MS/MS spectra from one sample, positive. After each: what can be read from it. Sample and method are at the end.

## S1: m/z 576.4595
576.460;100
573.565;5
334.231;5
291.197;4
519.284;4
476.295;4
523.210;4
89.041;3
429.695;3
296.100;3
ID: The ion is C33H63NNaO5+. Another ion of the same compound would help confirm this. RT 811 s.

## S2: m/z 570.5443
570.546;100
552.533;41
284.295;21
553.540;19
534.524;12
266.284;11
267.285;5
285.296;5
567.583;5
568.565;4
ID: Tentatively the lipid Cer 35:0;O3 (C35H71NO4, [M+H]+). RT 812 s.
Annotated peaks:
266.284 = C18H36N+
284.295 = C18H38NO+
534.524 = C35H68NO2+ (2 H2O lost)
552.533 = C35H70NO3+ (H2O lost)
570.546 = C35H72NO4+ (precursor)

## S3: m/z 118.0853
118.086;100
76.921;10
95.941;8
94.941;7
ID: The ion is C5H12NO2+. This scan alone may not settle the call. RT 813 s.

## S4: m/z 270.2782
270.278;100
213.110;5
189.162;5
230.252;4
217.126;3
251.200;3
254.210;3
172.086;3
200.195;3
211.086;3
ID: Ion formula probably C17H36NO+. This scan alone may not settle the call. RT 815 s.

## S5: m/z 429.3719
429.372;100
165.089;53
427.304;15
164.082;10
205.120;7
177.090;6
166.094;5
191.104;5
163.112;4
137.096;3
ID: C29H49O2+; most likely C29H48O2 as [M+H]+. No structure assigned. RT 818 s.
Structure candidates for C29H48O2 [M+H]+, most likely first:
C=C(C)CCCC(C)CCCC(C)CCCC1(C)CCc2c(C)c(O)c(C)c(C)c2O1, p=0.30
C=C(C)C(CCC(C)CCCC(C)C)CCC1(C)CCc2c(C)c(O)c(C)c(C)c2O1, p=0.03
something else, p=0.67
Annotated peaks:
137.096 = C9H13O+
163.112 = C11H15O+
165.089 = C10H13O2+
177.090 = C11H13O2+
429.372 = C29H49O2+ (precursor)

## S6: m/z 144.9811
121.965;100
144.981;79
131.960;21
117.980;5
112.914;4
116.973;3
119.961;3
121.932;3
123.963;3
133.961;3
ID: Likely inorganic or metal-containing ion. RT 827 s.

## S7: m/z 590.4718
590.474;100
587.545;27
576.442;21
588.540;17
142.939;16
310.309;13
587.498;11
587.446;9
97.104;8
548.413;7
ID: Ion formula probably C34H65NNaO5+. Another ion of the same compound would help confirm this. RT 827 s.

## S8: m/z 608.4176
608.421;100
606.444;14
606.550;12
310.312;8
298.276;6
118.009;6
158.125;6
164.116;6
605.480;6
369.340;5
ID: Ion formula probably C36H60NNaO3P+. Another ion of the same compound would help confirm this. RT 831 s.

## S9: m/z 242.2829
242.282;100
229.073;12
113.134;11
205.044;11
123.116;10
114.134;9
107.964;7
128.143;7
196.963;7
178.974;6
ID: Ion formula probably C16H36N+. This scan alone may not settle the call. RT 831 s.

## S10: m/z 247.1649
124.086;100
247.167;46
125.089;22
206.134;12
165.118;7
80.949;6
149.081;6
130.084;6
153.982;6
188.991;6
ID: Ion formula probably C12H19N6+. This scan alone may not settle the call. RT 832 s.
Annotated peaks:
124.086 = C6H10N3+ (C6H9N3 lost)
247.167 = C12H19N6+ (precursor)

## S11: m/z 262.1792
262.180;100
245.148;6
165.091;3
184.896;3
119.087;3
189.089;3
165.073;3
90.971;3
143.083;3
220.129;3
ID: Ion formula probably C16H24NO2+. RT 837 s.

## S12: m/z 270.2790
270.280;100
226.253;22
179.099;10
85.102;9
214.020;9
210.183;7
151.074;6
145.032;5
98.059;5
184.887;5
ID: Ion formula probably C17H36NO+. RT 838 s.

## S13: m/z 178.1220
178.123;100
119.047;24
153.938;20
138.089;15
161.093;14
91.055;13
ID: The ion is C11H16NO+. RT 840 s.

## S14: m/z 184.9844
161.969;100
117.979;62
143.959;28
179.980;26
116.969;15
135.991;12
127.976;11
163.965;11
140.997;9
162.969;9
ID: Likely inorganic or metal-containing ion. RT 849 s.

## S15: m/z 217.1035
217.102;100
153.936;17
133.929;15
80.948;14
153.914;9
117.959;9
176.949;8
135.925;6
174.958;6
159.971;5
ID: Likely inorganic or metal-containing ion. This scan alone may not settle the call. RT 857 s.

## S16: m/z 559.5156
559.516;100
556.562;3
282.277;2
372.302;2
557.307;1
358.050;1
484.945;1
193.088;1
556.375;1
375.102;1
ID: The ion is C34H68N2NaO2+. Another ion of the same compound would help confirm this. RT 864 s.

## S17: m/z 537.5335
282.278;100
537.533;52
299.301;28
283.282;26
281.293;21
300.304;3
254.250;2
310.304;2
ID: Ranked ion formulas (unconfirmed): C34H69N2O2+ 0.28. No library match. RT 865 s.

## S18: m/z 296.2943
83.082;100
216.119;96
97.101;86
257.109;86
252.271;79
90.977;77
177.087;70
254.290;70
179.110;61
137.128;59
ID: Fragments with one fitting formula: 97.101 C7H13+. Formula: undetermined. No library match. RT 867 s.

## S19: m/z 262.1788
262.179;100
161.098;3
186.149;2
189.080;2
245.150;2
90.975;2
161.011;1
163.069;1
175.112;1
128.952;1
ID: Ion formula probably C16H24NO2+. RT 872 s.

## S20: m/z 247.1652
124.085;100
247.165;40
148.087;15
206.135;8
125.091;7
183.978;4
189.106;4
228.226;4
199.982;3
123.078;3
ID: Ion formula probably C12H19N6+. This scan alone may not settle the call. Much of the strong signal is not assigned to this ion. RT 873 s.

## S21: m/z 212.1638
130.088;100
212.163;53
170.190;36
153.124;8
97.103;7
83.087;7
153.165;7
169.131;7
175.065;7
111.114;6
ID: The ion is C12H22NO2+. This scan alone may not settle the call. RT 873 s.

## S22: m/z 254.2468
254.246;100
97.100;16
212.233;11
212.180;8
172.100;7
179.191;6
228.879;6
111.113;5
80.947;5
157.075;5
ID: Ion formula probably C16H32NO+. RT 875 s.

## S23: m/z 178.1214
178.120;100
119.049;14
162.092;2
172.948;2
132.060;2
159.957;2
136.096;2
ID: Losses from the precursor: C3H9N to 119.049. Ranked ion formulas (unconfirmed): C11H16NO+ 0.38. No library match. RT 877 s.

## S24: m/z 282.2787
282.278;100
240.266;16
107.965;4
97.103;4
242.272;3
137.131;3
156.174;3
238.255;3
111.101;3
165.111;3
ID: C18H36NO+; most likely C18H35NO as [M+H]+. No structure assigned. RT 877 s.

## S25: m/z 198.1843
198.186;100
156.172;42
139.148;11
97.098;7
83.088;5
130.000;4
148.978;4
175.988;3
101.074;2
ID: The ion is C12H24NO+. This scan alone may not settle the call. RT 878 s.

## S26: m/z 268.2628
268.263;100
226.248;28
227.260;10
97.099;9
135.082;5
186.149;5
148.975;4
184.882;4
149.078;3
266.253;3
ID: Ion formula probably C17H34NO+. RT 878 s.

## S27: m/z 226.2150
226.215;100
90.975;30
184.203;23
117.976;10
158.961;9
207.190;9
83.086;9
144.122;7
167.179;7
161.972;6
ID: Ion formula probably C14H28NO+. This scan alone may not settle the call. RT 879 s.

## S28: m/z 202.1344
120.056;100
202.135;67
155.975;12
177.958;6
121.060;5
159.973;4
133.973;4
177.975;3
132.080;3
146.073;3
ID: Ion formula probably C11H21ClN+. This scan alone may not settle the call. Much of the strong signal is not assigned to this ion. RT 880 s.

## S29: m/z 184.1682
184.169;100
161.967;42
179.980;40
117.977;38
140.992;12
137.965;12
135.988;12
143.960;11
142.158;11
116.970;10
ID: Ion formula probably C11H22NO+. This scan alone may not settle the call. Much of the strong signal is not assigned to this ion. RT 880 s.

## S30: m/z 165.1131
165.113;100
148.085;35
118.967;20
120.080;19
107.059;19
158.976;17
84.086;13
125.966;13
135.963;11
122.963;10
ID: Ion formula probably C8H13N4+. This scan alone may not settle the call. RT 882 s.

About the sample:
Acquired on: maXis
Study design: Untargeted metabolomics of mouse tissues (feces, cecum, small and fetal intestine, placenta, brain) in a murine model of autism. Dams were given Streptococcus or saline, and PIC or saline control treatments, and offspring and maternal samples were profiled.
Sample: run type: pooled QC
Study: CalTech murine model autism study
